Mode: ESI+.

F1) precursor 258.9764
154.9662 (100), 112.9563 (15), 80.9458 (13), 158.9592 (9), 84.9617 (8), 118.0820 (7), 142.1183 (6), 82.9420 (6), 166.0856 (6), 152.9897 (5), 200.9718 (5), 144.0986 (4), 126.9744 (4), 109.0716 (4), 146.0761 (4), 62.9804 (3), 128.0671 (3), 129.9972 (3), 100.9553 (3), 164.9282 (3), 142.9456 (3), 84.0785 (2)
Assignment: Reads as inorganic or metal-containing ion. Retention time: 0.3 min.

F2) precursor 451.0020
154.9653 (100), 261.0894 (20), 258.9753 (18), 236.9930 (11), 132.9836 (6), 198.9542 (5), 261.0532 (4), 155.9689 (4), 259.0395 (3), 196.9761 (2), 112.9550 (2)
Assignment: Reads as inorganic or metal-containing ion. Retention time: 0.3 min.

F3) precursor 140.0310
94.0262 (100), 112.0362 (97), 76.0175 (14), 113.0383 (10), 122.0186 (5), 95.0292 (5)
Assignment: Ion formula probably C4H7NNaO3+. Retention time: 0.4 min.
Peak formulas, by exact mass: m/z 94.0262 C3H5NNaO+ loss of CH2O2; m/z 112.0362 C3H7NNaO2+ loss of CO; m/z 122.0186 C4H5NNaO2+ loss of H2O

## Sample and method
Source given for the study: food metagenome
Instrument: maXis
Material: Other_vegetables_spices_mix_NFS
Setting: solid material, frozen
Food category: food_source_plant
Extract: ethanol-water (19:1)
Method: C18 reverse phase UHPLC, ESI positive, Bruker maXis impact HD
Dataset: GFOP - Food - Beverage - Data set 1
Accession: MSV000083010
